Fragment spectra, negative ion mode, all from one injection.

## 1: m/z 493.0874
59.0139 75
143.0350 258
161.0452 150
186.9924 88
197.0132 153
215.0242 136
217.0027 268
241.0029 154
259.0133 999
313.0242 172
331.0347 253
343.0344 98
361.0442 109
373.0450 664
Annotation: Neutral losses: C5H8O4 to 361.0442, C6H10O5 to 331.0347, C6H12O6 to 313.0242. By mass alone: 143.0350 C6H7O4-, 59.0139 C2H3O2-. No confident formula. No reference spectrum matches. Collision energy 27.5.

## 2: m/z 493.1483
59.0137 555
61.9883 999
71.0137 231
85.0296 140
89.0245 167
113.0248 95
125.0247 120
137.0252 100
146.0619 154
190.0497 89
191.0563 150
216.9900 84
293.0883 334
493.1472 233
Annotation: By mass alone: 125.0247 C6H5O3-, 89.0245 C3H5O3-, 85.0296 C4H5O2-, 71.0137 C3H3O2-, 59.0137 C2H3O2-. No confident formula. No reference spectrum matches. Collision energy 27.5.

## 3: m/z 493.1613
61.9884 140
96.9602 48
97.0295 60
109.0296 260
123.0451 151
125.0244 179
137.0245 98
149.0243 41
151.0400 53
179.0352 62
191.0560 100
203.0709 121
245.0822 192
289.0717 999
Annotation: Tentative composition C26H25N2O8-. (p = 0.51). Collision energy 27.5.

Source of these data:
Study organism: Stemona japonica
Instrument: Q Exactive
Data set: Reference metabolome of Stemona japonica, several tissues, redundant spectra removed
